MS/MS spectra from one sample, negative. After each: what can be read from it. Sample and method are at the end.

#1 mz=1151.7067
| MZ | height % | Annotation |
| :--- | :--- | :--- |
| 1151.7040 | 86 | precursor |
| 1074.9886 | 4 |  |
| 880.8983 | 4 |  |
| 772.0179 | 4 |  |
| 347.6976 | 4 |  |
| 301.2257 | 7 |  |
| 290.0879 | 100 | C11H16NO8- |
| 229.2448 | 6 |  |
| 201.0502 | 4 |  |
| 200.0355 | 3 |  |
| 189.0411 | 3 |  |
| 144.8931 | 4 |  |
| 127.9668 | 4 |  |
| 110.9850 | 3 |  |
| 110.9358 | 4 |  |
| 87.0075 | 30 |  |
Assignment: C57H103N2O21-; most likely C57H104N2O21 as [M-H]-. No structure assigned. Class: Sphingolipids. This scan alone may not settle the call. Retention time: 7.1 min. Energy setting: 25.
Chance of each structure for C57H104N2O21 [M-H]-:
0.30 GM3 d18:1/16:0, CCCCCCCCCCCCCC=CC(O)C(COC1OC(CO)C(OC2OC(CO)C(O)C(OC3(C(=O)O)CC(O)C(NC(C)=O)C(C(O)C(O)CO)O3)C2O)C(O)C1O)NC(=O)CCCCCCCCCCCCCCC
0.08 GM3 d20:1/14:0, CCCCCCCCCCCCCCCC=CC(O)C(COC1OC(CO)C(OC2OC(CO)C(O)C(OC3(C(=O)O)CC(O)C(NC(C)=O)C(C(O)C(O)CO)O3)C2O)C(O)C1O)NC(=O)CCCCCCCCCCCCC
0.03 CCCCCCCCCCCCCCC=CC(O)C(COC1OC(CO)C(OC2OC(CO)C(O)C(OC3(C(=O)O)CC(O)C(NC(C)=O)C(C(O)C(O)CO)O3)C2O)C(O)C1O)NC(=O)CCCCCCCCCCCCCC
0.03 CCCCCCCCCC=CC(O)C(COC1OC(CO)C(OC2OC(CO)C(O)C(OC3(C(=O)O)CC(O)C(NC(C)=O)C(C(O)C(O)CO)O3)C2O)C(O)C1O)NC(=O)CCCCCCCCCCCCCCCCCCC
0.56 none of these

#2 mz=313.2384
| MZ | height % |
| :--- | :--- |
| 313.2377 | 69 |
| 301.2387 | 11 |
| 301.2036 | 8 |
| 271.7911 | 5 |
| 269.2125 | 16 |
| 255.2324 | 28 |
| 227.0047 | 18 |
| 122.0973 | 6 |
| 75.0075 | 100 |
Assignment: C18H33O4-; most likely C18H34O4 as [M-H]-. No structure assigned. Retention time: 7.1 min. Energy setting: 25.

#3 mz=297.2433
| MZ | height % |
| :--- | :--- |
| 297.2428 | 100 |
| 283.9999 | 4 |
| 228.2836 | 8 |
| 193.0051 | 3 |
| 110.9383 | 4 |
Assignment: Ion formula probably C18H33O3-. Retention time: 7.1 min. Energy setting: 25.

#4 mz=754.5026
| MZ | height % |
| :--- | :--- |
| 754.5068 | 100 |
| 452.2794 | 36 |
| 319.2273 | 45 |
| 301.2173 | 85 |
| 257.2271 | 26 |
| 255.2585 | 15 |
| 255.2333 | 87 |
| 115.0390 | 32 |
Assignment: Tentative formulas, best first: C43H68N3O8- (92% of fragment height). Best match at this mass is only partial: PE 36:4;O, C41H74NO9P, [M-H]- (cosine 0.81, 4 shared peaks). Retention time: 7.1 min. Energy setting: 25.

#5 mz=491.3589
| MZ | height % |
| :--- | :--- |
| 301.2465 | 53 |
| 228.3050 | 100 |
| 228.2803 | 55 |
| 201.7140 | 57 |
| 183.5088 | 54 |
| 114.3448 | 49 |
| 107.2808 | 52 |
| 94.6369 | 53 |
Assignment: Ion formula probably C26H51O8-. This scan alone may not settle the call. Some main peaks are unassigned, so the spectrum may be mixed. Retention time: 7.2 min. Energy setting: 25.

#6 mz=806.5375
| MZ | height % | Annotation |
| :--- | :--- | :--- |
| 806.5377 | 100 | precursor |
| 719.4622 | 24 |  |
| 534.8787 | 13 |  |
| 482.5749 | 16 |  |
| 480.3072 | 22 |  |
| 445.8232 | 12 |  |
| 391.2269 | 25 | C26H31O3- |
| 343.2276 | 50 | C22H31O3- |
| 301.2431 | 14 |  |
| 301.2081 | 23 |  |
| 283.2644 | 83 | C18H35O2- |
| 281.2260 | 27 |  |
| 255.2325 | 31 | C16H31O2- |
| 226.7500 | 43 |  |
| 141.0319 | 14 | C3H10O4P- |
| 78.9580 | 14 |  |
Assignment: A weak lead: PE 40:6;O, C45H78NO9P, [M-H]-. This scan alone may not settle the call. Retention time: 7.3 min. Energy setting: 25.

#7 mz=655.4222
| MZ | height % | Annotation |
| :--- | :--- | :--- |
| 655.4221 | 100 | precursor |
| 451.8418 | 1 |  |
| 449.2571 | 3 |  |
| 437.2543 | 35 | C24H37O7- |
| 395.2440 | 4 | C22H35O6- |
| 377.2338 | 1 |  |
| 347.2224 | 20 | C21H31O4- |
| 301.2155 | 2 |  |
| 277.1808 | 20 | C17H25O3- |
| 259.1709 | 2 | C17H23O2- |
| 219.0883 | 1 |  |
| 205.1592 | 5 | C14H21O- |
| 177.0751 | 1 |  |
| 163.8653 | 1 |  |
| 163.8526 | 1 |  |
Assignment: Tentatively CC(C)(C)c1cc(CCC(=O)OCC(CO)(CO)COC(=O)CCc2cc(C(C)(C)C)c(O)c(C(C)(C)C)c2)cc(C(C)(C)C)c1O or a related isomer (C39H60O8, [M-H]-). Class: Benzene and substituted derivatives. Retention time: 7.3 min. Energy setting: 25.
Chance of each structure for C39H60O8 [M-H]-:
0.38 CC(C)(C)c1cc(CCC(=O)OCC(CO)(CO)COC(=O)CCc2cc(C(C)(C)C)c(O)c(C(C)(C)C)c2)cc(C(C)(C)C)c1O
0.62 none of these

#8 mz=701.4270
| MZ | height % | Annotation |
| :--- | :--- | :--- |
| 655.4220 | 100 | C39H59O8- (loss of CH2O2) |
| 437.2548 | 31 | C24H37O7- |
| 391.7056 | 18 |  |
| 382.8152 | 17 |  |
| 301.2305 | 42 |  |
| 235.8508 | 15 |  |
| 138.0363 | 17 |  |
| 98.9988 | 18 |  |
Assignment: Ion formula probably C40H61O10-. Retention time: 7.3 min. Energy setting: 25.

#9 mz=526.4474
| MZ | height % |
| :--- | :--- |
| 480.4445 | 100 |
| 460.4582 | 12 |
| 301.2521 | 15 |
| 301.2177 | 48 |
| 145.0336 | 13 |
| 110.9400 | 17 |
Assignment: The ion is C31H60NO5-. This scan alone may not settle the call. Some main peaks are unassigned, so the spectrum may be mixed. Retention time: 7.3 min. Energy setting: 25.

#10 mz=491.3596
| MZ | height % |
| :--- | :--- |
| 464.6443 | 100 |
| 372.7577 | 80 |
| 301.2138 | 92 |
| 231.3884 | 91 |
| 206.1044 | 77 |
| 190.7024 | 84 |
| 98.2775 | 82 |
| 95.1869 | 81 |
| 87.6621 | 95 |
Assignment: Ion formula probably C26H51O8-. This scan alone may not settle the call. Some main peaks are unassigned, so the spectrum may be mixed. Retention time: 7.4 min. Energy setting: 25.

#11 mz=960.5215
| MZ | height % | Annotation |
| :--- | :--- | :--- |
| 682.3893 | 7 |  |
| 670.1751 | 8 |  |
| 523.5928 | 7 |  |
| 301.2432 | 10 |  |
| 301.2030 | 13 | C17H26F3N-• |
| 281.0471 | 7 |  |
| 261.2530 | 7 |  |
| 197.2358 | 6 |  |
| 180.9715 | 7 |  |
| 112.9846 | 100 |  |
Assignment: Ion formula probably C49H78F3NO12P-. Another ion of the same compound would help confirm this. Retention time: 7.4 min. Energy setting: 25.

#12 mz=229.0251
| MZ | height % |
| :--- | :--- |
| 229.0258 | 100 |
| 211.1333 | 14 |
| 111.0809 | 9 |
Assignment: Reads as inorganic or metal-containing ion. This scan alone may not settle the call. The spectrum may be mixed. Retention time: 7.4 min. Energy setting: 25.

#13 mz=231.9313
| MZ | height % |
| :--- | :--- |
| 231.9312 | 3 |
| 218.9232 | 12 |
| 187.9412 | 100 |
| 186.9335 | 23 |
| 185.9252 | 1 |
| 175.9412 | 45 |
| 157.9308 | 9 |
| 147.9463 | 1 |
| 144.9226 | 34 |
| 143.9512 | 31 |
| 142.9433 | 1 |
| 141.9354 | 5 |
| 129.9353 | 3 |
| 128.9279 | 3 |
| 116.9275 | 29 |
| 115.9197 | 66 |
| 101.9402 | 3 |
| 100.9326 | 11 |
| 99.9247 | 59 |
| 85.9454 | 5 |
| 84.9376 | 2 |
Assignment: Reads as inorganic or metal-containing ion. Retention time: 7.4 min. Energy setting: 25.

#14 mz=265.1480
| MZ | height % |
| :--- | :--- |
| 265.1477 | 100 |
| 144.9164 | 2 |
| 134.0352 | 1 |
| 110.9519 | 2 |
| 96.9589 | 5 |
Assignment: Ion formula probably C12H25O4S-. Retention time: 7.5 min. Energy setting: 25.

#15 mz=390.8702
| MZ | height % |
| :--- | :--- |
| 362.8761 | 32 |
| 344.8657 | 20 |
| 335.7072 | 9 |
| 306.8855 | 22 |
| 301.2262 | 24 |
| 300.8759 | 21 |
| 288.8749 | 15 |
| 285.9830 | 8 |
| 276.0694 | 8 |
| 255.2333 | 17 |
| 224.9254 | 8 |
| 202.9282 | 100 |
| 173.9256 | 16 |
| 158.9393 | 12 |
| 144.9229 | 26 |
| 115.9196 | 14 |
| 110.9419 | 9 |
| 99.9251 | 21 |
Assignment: Reads as inorganic or metal-containing ion. Retention time: 7.5 min. Energy setting: 25.

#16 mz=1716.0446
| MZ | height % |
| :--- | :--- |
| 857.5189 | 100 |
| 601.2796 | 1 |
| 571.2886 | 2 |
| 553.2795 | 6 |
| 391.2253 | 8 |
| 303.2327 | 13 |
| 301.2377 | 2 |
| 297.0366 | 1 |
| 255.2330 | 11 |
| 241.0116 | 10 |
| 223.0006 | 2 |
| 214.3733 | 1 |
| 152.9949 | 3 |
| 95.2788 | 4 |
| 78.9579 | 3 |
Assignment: The ion is C90H157O26P2-. Another ion of the same compound would help confirm this. Some main peaks are unassigned, so the spectrum may be mixed. Retention time: 7.5 min. Energy setting: 25.

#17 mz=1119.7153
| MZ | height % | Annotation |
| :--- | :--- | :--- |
| 1119.7152 | 100 | precursor |
| 1108.6426 | 2 |  |
| 936.0292 | 2 |  |
| 913.5494 | 7 |  |
| 901.5502 | 40 |  |
| 859.5391 | 5 |  |
| 683.3812 | 23 | C39H55O10- |
| 641.3724 | 6 |  |
| 586.5820 | 2 |  |
| 521.2753 | 3 |  |
| 465.2125 | 9 | C24H33O9- |
| 423.2020 | 6 | C22H31O8- |
| 333.1699 | 4 | C19H25O5- |
| 301.2168 | 8 | C20H29O2- |
| 277.1829 | 4 |  |
| 205.1591 | 28 | C14H21O- |
| 166.0376 | 2 |  |
| 126.0899 | 3 |  |
| 116.8779 | 2 |  |
| 86.0521 | 2 |  |
| 83.0128 | 3 |  |
Assignment: C69H99O12-; most likely C69H100O12 as [M-H]-. No structure assigned. Class: Carboxylic acids and derivatives. Retention time: 7.5 min. Energy setting: 25.
Chance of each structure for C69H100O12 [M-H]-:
0.30 CC(C)(C)c1cc(CCC(=O)OC(OC(=O)CCc2cc(C(C)(C)C)c(O)c(C(C)(C)C)c2)(OC(=O)CCc2cc(C(C)(C)C)c(O)c(C(C)(C)C)c2)OC(=O)CCc2cc(C(C)(C)C)c(O)c(C(C)(C)C)c2)cc(C(C)(C)C)c1O
0.13 CC(C)(C)c1cc(CCC(=O)OCC(COC(=O)CCc2cc(C(C)(C)C)c(O)c(C(C)(C)C)c2)(COC(=O)CCc2cc(C(C)(C)C)c(O)c(C(C)(C)C)c2)COC(=O)CCc2cc(C(C)(C)C)c(O)c(C(C)(C)C)c2)ccc1O
0.57 none of these

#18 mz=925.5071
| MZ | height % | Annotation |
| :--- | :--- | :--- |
| 925.5186 | 1 |  |
| 857.5190 | 100 | C45H78O13P- (loss of CHNaO2) |
| 571.2903 | 2 |  |
| 553.2792 | 10 |  |
| 439.2283 | 1 |  |
| 391.2265 | 8 | C26H31O3- |
| 303.2332 | 15 | C20H31O2- |
| 301.2152 | 2 |  |
| 297.0382 | 2 |  |
| 259.2422 | 1 |  |
| 255.2328 | 10 | C16H31O2- |
| 241.0117 | 11 |  |
| 223.0010 | 2 |  |
| 152.9952 | 6 |  |
| 78.9576 | 2 |  |
Assignment: Probably PI 36:4, C45H79O13P, as [M-H+HCOONa]-. Another ion of the same compound would help confirm this. Retention time: 7.5 min. Energy setting: 25.

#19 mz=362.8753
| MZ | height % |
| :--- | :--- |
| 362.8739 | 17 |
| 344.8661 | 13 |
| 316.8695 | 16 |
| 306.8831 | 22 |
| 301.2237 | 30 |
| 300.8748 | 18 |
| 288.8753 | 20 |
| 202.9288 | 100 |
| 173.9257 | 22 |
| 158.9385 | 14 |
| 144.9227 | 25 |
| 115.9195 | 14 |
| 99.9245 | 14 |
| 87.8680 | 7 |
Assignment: Reads as inorganic or metal-containing ion. Retention time: 7.5 min. Energy setting: 25.

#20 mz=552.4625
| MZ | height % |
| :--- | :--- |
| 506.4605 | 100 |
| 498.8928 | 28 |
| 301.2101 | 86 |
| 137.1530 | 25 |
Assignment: Ion formula probably C33H62NO5-. This scan alone may not settle the call. Some main peaks are unassigned, so the spectrum may be mixed. Retention time: 7.5 min. Energy setting: 25.

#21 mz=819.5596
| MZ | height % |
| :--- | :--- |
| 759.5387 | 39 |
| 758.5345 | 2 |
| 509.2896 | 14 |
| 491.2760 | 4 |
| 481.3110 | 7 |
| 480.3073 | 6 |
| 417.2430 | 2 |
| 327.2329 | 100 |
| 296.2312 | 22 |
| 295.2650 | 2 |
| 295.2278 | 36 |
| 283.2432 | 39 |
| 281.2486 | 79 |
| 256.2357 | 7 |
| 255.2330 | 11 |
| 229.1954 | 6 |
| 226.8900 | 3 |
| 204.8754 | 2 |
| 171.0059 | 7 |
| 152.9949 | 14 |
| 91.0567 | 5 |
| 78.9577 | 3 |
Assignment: A weak lead: PC 34:2;O, C42H80NO9P, [M+HCOO]-. The selected precursor is its M+1 isotope peak. The spectrum may be mixed. Retention time: 7.5 min. Energy setting: 25.

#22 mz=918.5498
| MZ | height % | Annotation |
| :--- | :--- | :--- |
| 918.5486 | 100 | precursor |
| 786.5085 | 78 | C45H73NO8P- |
| 476.2780 | 12 | C23H43NO7P- |
| 458.2672 | 5 | C23H41NO6P- |
| 415.2252 | 8 | C21H36O6P- |
| 327.2326 | 98 | C22H31O2- |
| 301.2035 | 11 | C19H27NO2-• |
| 299.3006 | 6 |  |
| 283.2434 | 40 | C21H31- |
| 279.2333 | 67 | C18H31O2- |
| 188.0466 | 5 |  |
| 172.0393 | 5 | C10H6NO2- |
| 161.9780 | 5 |  |
| 155.0184 | 5 |  |
| 152.9955 | 8 | C3H6O5P- |
| 112.9847 | 12 |  |
| 105.8750 | 4 |  |
| 102.0605 | 5 |  |
Assignment: Ion formula probably C50H81NO12P-. Retention time: 7.6 min. Energy setting: 25.

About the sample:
Sample origin: Mus musculus
Mass spectrometer: Thermo Q Exactive Plus Orbitrap
Study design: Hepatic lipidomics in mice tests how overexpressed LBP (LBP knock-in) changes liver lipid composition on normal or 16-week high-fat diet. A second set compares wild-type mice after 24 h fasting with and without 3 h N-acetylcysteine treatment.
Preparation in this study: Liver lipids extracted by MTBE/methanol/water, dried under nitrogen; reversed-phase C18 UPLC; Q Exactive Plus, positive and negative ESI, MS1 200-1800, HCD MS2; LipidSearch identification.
Treatment: 24 h fasting, no NAC
Genotype: wild type
Material: liver
Method: negative mode, reversed phase C18
Study: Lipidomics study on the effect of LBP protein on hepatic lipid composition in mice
